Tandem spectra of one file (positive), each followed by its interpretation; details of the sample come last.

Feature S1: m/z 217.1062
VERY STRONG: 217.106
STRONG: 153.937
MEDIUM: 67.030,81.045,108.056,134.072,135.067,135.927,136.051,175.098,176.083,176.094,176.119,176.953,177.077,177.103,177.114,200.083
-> Small ions: 135.067 C6H7N4+, 134.072 C7H8N3+, 108.056 C5H6N3+, 81.045 C4H5N2+, 67.030 C3H3N2+. No confident formula. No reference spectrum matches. RT = 7.5 min

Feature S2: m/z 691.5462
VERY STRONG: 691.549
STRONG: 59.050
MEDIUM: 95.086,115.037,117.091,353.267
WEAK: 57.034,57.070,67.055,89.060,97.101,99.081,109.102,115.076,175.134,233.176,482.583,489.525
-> Best ion formula, uncertain: C40H76NaO7+. RT = 7.6 min.
Peaks:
57.034: C3H5O+
57.070: C4H9+
59.050: C3H7O+
67.055: C5H7+
95.086: C7H11+
97.101: C7H13+
99.081: C6H11O+
109.102: C8H13+
115.037: C3H8NaO3+
115.076: C6H11O2+
117.091: C6H13O2+
175.134: C9H19O3+
233.176: C12H25O4+
353.267: C19H38NaO4+
691.549: precursor

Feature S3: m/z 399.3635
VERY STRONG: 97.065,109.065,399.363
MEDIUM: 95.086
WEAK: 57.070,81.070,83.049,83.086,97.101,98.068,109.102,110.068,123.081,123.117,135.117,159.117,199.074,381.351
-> Tentatively campest-4-en-3-one, CC(C)C(C)CCC(C)C1CCC2C3CCC4=CC(=O)CCC4(C)C3CCC12C (C28H46O, [M+H]+). RT = 7.1 min.
Peaks:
57.070: C4H9+
81.070: C6H9+
83.049: C5H7O+
83.086: C6H11+
95.086: C7H11+
97.065: C6H9O+
97.101: C7H13+
109.065: C7H9O+
109.102: C8H13+
123.081: C8H11O+
123.117: C9H15+
135.117: C10H15+
159.117: C12H15+
381.351: C28H45+ loss of H2O
399.363: precursor
Ranked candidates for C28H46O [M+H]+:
campest-4-en-3-one, CC(C)C(C)CCC(C)C1CCC2C3CCC4=CC(=O)CCC4(C)C3CCC12C 0.69
CCC(C)CCCC(C)C1CCC2C3CCC4=CC(=O)CCC4(C)C3CCC12C 0.03
other 0.28

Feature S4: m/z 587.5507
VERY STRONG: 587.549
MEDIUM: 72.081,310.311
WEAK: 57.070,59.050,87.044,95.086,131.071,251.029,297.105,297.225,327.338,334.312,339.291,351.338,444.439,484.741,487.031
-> Tentatively N-[2-(hexadecanoylamino)ethyl]octadecanamide, CCCCCCCCCCCCCCCCCC(=O)NCCNC(=O)CCCCCCCCCCCCCCC or a related isomer (C36H72N2O2, [M+Na]+). Another ion of the same compound would help confirm this. RT = 7.5 min.
Peaks:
57.070: C4H9+
59.050: C3H7O+
72.081: C4H10N+
87.044: C4H7O2+
95.086: C7H11+
310.311: C20H40NO+
327.338: C20H43N2O+
334.312: C22H40NO+
351.338: C22H43N2O+
587.549: precursor

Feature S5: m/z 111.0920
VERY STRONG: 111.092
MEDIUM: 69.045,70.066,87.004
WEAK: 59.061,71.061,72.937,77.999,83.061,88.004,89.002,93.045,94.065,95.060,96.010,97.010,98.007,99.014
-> Ion formula C6H11N2+; adduct and structure open. RT = 7.7 min.
Peaks:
59.061: C2H7N2+ loss of C4H4
69.045: C3H5N2+ loss of C3H6
70.066: C4H8N+ loss of C2H3N
71.061: C3H7N2+ loss of C3H4
83.061: C4H7N2+ loss of C2H4
111.092: precursor

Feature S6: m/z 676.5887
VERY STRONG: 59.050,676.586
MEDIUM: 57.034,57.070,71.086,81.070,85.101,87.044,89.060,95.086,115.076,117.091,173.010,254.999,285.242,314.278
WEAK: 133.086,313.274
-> Probably Cer 40:1;O4, C40H79NO5, as [M+Na]+. Another ion of the same compound would help confirm this. RT = 7.3 min.
Peaks:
57.034: C3H5O+
57.070: C4H9+
59.050: C3H7O+
71.086: C5H11+
81.070: C6H9+
85.101: C6H13+
87.044: C4H7O2+
95.086: C7H11+
115.076: C6H11O2+
117.091: C6H13O2+
285.242: C17H33O3+
313.274: C19H37O3+
676.586: precursor

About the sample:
Species: Mus musculus
MS platform: Q-Exactive
Preparation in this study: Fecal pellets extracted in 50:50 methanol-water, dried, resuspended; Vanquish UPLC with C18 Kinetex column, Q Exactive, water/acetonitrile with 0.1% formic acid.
Material: feces
Project: assorted dataset
Keywords: hypoxia atherosclerosis sleep apnea
